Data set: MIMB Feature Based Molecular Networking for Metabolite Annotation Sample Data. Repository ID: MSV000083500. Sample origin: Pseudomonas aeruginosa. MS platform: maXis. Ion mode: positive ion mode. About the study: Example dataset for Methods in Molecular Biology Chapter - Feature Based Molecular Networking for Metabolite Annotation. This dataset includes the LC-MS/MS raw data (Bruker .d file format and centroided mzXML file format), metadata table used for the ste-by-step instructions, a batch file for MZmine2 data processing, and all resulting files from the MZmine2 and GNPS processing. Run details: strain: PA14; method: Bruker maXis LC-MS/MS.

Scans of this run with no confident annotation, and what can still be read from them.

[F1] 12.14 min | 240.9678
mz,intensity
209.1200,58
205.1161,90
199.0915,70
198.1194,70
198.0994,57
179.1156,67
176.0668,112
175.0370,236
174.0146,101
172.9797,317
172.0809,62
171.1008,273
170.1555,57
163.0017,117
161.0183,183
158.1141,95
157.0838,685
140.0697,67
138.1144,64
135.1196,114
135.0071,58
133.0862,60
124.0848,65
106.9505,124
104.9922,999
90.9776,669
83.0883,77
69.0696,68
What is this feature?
Not annotated.

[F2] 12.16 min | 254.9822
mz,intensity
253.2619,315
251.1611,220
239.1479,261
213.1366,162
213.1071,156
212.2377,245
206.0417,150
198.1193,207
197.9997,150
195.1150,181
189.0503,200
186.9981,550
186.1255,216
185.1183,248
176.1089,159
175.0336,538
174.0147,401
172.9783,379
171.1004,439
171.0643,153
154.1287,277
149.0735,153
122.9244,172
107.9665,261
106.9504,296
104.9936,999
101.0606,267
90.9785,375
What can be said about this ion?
Unassigned.

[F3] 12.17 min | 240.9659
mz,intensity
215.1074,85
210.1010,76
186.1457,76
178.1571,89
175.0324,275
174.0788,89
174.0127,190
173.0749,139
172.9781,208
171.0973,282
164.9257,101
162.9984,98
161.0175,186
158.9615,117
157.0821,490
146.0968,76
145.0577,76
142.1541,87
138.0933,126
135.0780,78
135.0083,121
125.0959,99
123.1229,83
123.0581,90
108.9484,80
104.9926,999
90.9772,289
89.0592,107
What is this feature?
No confident match or formula.

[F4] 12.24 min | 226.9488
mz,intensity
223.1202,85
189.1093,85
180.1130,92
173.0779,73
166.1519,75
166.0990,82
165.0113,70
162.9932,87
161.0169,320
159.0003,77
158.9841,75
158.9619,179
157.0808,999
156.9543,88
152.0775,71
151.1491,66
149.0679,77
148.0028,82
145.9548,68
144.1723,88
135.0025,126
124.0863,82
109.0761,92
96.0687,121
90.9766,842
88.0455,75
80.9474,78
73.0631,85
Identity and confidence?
Unknown.

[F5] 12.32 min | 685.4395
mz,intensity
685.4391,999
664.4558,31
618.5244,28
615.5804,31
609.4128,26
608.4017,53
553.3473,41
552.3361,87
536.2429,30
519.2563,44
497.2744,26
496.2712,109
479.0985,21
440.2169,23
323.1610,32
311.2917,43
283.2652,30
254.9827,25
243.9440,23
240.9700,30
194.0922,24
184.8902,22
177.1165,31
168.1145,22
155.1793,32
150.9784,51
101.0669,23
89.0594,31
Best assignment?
Small ions: 155.1793 C11H23+, 89.0594 C4H9O2+. Commonly read as 89.0594 (polyethylene glycol unit), though other structures fit.

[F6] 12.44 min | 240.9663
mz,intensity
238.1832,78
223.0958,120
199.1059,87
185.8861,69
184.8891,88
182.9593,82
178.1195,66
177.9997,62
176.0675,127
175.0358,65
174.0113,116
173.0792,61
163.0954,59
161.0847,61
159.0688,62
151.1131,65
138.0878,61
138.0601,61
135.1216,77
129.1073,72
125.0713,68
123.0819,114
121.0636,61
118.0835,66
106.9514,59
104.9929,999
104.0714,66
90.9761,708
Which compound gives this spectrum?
Unassigned.

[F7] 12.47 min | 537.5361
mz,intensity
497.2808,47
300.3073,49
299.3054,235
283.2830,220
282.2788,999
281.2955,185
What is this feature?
Tentatively N-[2-(hexadecanoylamino)ethyl]hexadecanamide, CCCCCCCCCCCCCCCC(=O)NCCNC(=O)CCCCCCCCCCCCCCC or a related isomer (C34H68N2O2, [M+H]+). Estimated probability 0.68.
Chance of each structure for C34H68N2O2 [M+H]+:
N-[2-(hexadecanoylamino)ethyl]hexadecanamide, CCCCCCCCCCCCCCCC(=O)NCCNC(=O)CCCCCCCCCCCCCCC, p=0.68
other, p=0.32
Annotated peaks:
281.2955 C18H37N2+
282.2788 C18H36NO+
299.3054 C18H39N2O+

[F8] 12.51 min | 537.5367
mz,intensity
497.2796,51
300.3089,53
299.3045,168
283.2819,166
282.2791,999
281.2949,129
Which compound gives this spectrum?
Tentatively N-[2-(hexadecanoylamino)ethyl]hexadecanamide, CCCCCCCCCCCCCCCC(=O)NCCNC(=O)CCCCCCCCCCCCCCC or a related isomer (C34H68N2O2, [M+H]+). Estimated probability 0.68.
Chance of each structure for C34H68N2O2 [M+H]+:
N-[2-(hexadecanoylamino)ethyl]hexadecanamide, CCCCCCCCCCCCCCCC(=O)NCCNC(=O)CCCCCCCCCCCCCCC, p=0.68
other, p=0.32
Annotated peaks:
281.2949 C18H37N2+
282.2791 C18H36NO+
299.3045 C18H39N2O+
